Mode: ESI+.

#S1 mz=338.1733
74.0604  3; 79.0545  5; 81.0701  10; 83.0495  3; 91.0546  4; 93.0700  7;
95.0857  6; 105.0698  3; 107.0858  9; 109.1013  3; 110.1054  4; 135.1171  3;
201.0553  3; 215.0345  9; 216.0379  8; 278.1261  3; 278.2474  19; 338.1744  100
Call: The ion is C19H25NNaO3+. Class: Benzodioxoles. Another ion of the same compound would help confirm this. RT 4.8 min.

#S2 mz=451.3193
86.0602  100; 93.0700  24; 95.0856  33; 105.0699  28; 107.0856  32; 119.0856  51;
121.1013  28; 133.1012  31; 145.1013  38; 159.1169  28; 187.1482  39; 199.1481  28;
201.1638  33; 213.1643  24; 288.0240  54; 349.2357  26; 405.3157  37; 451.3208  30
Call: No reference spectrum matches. Formula: undetermined. Small ions: 145.1013 C11H13+, 119.0856 C9H11+, 86.0602 C4H8NO+. RT 4.7 min.

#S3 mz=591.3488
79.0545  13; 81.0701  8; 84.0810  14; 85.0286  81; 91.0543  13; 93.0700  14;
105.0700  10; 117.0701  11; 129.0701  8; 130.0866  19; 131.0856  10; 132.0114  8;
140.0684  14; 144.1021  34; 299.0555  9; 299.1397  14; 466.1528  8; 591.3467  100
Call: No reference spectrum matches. Formula candidates: C28H51N2O11+, score 0.37. Small ions: 144.1021 C7H14NO2+, 130.0866 C6H12NO2+, 85.0286 C4H5O2+. RT 4.6 min.

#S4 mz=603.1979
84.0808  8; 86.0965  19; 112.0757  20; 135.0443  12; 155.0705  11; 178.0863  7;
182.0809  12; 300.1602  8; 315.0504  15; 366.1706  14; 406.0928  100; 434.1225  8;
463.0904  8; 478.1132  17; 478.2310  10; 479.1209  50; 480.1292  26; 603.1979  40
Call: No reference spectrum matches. Formula candidates: C32H31N2O10+, score 0.32. Small ions: 155.0705 C8H11O3+, 112.0757 C6H10NO+, 86.0965 C5H12N+. Often a marker: 86.0965 (leucine or isoleucine immonium); isomers are possible. RT 4.7 min.

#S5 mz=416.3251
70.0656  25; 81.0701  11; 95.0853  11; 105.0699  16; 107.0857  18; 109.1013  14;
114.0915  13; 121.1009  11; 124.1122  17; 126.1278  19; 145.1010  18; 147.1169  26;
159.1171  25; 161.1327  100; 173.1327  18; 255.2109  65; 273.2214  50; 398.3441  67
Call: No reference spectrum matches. Formula: undetermined. Small ions: 161.1327 C12H17+, 159.1171 C12H15+, 147.1169 C11H15+. RT 4.7 min.

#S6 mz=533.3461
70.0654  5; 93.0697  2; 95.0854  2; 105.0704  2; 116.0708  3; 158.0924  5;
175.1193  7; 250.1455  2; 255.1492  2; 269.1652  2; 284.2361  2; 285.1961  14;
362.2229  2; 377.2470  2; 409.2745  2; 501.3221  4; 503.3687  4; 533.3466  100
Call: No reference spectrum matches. Formula: undetermined. Small ions: 158.0924 C6H12N3O2+, 116.0708 C5H10NO2+, 70.0654 C4H8N+. Often a marker: 70.0654 (proline immonium); isomers are possible. RT 4.7 min.

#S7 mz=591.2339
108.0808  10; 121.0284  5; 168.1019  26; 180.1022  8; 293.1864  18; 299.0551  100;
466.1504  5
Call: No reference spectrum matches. Formula candidates: C32H35N2O9+, score 0.24. Small ions: 108.0808 C7H10N+. RT 4.5 min.

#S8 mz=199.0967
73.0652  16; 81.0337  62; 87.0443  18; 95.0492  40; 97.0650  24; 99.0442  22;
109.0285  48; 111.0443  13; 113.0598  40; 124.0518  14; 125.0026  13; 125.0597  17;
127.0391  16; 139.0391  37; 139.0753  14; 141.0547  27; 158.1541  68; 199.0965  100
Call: Assigned ions: 113.0598 C6H9O2+, 109.0285 C6H5O2+, 95.0492 C6H7O+, 81.0337 C5H5O+. Likely formula C10H14O4 ([M+H]+, ion C10H15O4+). RT 4.5 min.
Ranked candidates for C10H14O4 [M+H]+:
- 0.19 2-[5-(methoxymethyl)furan-2-yl]-1,3-dioxane, COCc1ccc(C2OCCCO2)o1
- 0.81 not listed

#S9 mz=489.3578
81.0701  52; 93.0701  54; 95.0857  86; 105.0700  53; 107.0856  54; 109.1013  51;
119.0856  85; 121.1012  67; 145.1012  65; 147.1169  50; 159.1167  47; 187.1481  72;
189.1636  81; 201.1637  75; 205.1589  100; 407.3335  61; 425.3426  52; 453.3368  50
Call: Assigned ions: 205.1589 C14H21O+, 95.0857 C7H11+. [M+H]+ of C30H48O5; probably euscaphic acid, CC1CCC2(C(=O)O)CCC3(C)C(=CCC4C5(C)CC(O)C(O)C(C)(C)C5CCC43C)C2C1(C)O or a near isomer. Class: Prenol lipids. RT 4.8 min.
Ranked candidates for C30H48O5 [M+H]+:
- 0.24 euscaphic acid, CC1CCC2(C(=O)O)CCC3(C)C(=CCC4C5(C)CC(O)C(O)C(C)(C)C5CCC43C)C2C1(C)O
- 0.07 arjunic acid, CC1(C)CCC2(C(=O)O)CCC3(C)C(=CCC4C5(C)CC(O)C(O)C(C)(C)C5CCC43C)C2C1O
- 0.04 CC(C(=O)O)C1(O)CCC2C3=CCC4C5(C)CC(O)C(O)C(C)(C)C5CCC4(C)C3(C)CCC21C
- 0.04 CC1(C)CCC2(C(=O)O)CCC3(C)C(=CCC4C5(C)CC(O)C(O)C(C)(C)C5CCC43C)C2(O)C1
- 0.61 not listed

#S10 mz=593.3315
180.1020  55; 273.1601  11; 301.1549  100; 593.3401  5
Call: Assigned ions: 301.1549 C17H21N2O3+, 180.1020 C10H14NO2+. Likely formula C33H44N4O6 ([M+H]+, ion C33H45N4O6+). Class: Tetrapyrroles and derivatives. RT 4.6 min.
Ranked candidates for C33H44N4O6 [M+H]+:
- 0.30 Urobilinogen, CCC1=C(C)C(Cc2[nH]c(Cc3[nH]c(CC4NC(=O)C(C)=C4CC)c(C)c3CCC(=O)O)c(CCC(=O)O)c2C)NC1=O
- 0.70 not listed

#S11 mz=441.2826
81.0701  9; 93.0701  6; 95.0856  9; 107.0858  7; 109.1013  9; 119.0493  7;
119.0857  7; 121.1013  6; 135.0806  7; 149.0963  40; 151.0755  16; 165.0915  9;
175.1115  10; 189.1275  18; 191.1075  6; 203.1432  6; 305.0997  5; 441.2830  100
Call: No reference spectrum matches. Formula candidates: C22H42NaO7+, score 0.12; C28H41O2S+, score 0.09. Small ions: 151.0755 C9H11O2+, 149.0963 C10H13O+, 109.1013 C8H13+. RT 4.5 min.

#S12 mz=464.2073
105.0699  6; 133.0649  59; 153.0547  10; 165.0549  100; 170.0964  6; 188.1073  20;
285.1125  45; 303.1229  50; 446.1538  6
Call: Peaks explained: 303.1229 C17H19O5+, 285.1125 C17H17O4+, 165.0549 C9H9O3+, 133.0649 C9H9O+. Ion formula probably C27H30NO6+. RT 4.6 min.

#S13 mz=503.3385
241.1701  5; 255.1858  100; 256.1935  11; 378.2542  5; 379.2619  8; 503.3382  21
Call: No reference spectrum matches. Formula candidates: C31H43N4O2+, score 0.23. RT 4.6 min.

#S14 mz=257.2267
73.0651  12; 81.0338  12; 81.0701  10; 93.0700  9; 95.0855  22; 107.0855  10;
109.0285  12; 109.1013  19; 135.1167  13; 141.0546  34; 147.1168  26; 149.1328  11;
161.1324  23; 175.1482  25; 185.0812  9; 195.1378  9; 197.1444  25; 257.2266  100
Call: Peaks explained: 175.1482 C13H19+, 161.1324 C12H17+, 147.1168 C11H15+, 95.0855 C7H11+. Ion formula probably C19H29+. RT 4.7 min.

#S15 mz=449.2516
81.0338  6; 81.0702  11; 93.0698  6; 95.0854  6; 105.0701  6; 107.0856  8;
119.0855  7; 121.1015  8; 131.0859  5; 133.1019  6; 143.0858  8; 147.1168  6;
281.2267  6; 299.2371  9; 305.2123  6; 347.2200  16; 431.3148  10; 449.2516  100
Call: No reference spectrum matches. Formula: undetermined. Small ions: 143.0858 C11H11+, 107.0856 C8H11+, 81.0702 C6H9+. RT 4.5 min.

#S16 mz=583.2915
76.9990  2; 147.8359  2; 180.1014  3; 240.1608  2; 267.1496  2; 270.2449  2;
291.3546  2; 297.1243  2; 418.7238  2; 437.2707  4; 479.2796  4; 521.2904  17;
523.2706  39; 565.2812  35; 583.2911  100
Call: Main product ions: 565.2812 C34H37N4O4+, 523.2706 C32H35N4O3+, 521.2904 C33H37N4O2+, 437.2707 C29H33N4+. Likely formula C34H38N4O5 ([M+H]+, ion C34H39N4O5+). Class: Tetrapyrroles and derivatives. RT 4.4 min.

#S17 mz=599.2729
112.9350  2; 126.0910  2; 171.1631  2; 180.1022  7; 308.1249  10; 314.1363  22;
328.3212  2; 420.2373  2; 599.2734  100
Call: Likely formula C33H40N2O7 ([M+Na]+, ion C33H40N2NaO7+). Another ion of the same compound would help confirm this. RT 4.4 min.

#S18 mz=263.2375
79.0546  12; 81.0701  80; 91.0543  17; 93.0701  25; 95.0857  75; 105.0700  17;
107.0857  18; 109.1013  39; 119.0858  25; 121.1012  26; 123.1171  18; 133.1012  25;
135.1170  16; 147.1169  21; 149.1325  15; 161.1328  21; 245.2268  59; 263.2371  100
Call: Fragments: 245.2268 C18H29+, 133.1012 C10H13+, 109.1013 C8H13+, 95.0857 C7H11+, 93.0701 C7H9+, 81.0701 C6H9+. The ion is C18H31O+. Class: Fatty Acyls. RT 4.5 min.

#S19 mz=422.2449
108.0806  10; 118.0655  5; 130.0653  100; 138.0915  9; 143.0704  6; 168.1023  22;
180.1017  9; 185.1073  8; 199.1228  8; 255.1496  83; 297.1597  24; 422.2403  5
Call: Likely formula C25H31N3O3 ([M+H]+, ion C25H32N3O3+). This scan alone may not settle the call. RT 4.7 min.

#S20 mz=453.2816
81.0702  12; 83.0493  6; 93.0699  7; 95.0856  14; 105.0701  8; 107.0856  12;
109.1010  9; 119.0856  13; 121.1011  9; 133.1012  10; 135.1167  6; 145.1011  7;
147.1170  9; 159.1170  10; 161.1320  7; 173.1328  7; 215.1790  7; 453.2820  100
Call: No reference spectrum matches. Formula candidates: C20H41N2O9+, score 0.26. Small ions: 119.0856 C9H11+, 95.0856 C7H11+, 81.0702 C6H9+. RT 4.4 min.

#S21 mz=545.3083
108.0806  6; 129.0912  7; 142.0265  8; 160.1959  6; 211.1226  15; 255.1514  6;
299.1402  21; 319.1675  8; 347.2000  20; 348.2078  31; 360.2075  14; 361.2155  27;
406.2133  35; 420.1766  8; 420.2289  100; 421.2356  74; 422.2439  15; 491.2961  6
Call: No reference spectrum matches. Formula: undetermined. Small ions: 129.0912 C7H13O2+, 108.0806 C7H10N+. RT 4.5 min.

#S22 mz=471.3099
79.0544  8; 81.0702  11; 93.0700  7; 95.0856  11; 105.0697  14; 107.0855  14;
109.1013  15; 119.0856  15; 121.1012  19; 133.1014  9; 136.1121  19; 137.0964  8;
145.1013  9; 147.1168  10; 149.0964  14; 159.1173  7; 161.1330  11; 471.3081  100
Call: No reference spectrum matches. Formula: undetermined. Small ions: 136.1121 C9H14N+, 119.0856 C9H11+, 109.1013 C8H13+. RT 4.5 min.

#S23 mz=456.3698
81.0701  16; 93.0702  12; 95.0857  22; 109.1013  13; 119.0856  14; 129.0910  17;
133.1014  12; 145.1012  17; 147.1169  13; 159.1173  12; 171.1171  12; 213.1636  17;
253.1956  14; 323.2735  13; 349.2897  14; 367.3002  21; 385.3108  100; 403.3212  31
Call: Main product ions: 403.3212 C26H43O3+, 385.3108 C26H41O2+, 367.3002 C26H39O+, 95.0857 C7H11+. Tentatively CC(O)C(O)CCC(C)C1CCC2C3C(O)CC4CC(O)CCC4(C)C3CC(O)C12C or a related isomer (C26H46O5, [M+NH4]+). RT 4.8 min.
Ranked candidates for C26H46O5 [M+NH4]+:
- 0.11 CC(O)C(O)CCC(C)C1CCC2C3C(O)CC4CC(O)CCC4(C)C3CC(O)C12C
- 0.11 CC(CCC(O)CCO)C1CCC2C3C(O)CC4CC(O)CCC4(C)C3CC(O)C12C
- 0.78 not listed

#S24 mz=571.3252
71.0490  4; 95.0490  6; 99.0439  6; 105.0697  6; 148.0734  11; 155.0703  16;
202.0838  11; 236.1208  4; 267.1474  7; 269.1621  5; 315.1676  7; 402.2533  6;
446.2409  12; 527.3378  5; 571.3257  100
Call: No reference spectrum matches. Formula: undetermined. Small ions: 155.0703 C8H11O3+, 105.0697 C8H9+, 95.0490 C6H7O+. RT 4.6 min.

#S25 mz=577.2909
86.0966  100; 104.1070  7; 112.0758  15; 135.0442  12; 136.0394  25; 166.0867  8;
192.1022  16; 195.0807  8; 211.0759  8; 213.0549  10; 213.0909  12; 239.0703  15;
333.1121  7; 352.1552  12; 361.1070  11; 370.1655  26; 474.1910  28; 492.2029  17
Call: Fragment formulas: 474.1910 C28H28NO6+, 86.0966 C5H12N+. Likely formula C33H40N2O7 ([M+H]+, ion C33H41N2O7+). RT 4.4 min.

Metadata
Listed for the study as a whole: Homo sapiens, Solanum lycopersicum
Acquired on: Q Exactive
Study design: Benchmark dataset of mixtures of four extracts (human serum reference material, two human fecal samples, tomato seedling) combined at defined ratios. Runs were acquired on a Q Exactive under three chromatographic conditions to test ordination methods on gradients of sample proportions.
Sample: extract: 70/30 methanol/water, SPE; group: mixture percent fecal 1_fecal 2_tomato_serum: 50_50_0_0; material: mixture of extracts; method: C18-polar chromatography, positive mode, Q Exactive
Project: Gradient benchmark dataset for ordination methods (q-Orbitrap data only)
Tags: non-targeted LC-MS/MS, metabolomics, Benchmarking dataset, Gradient benchmarking dataset
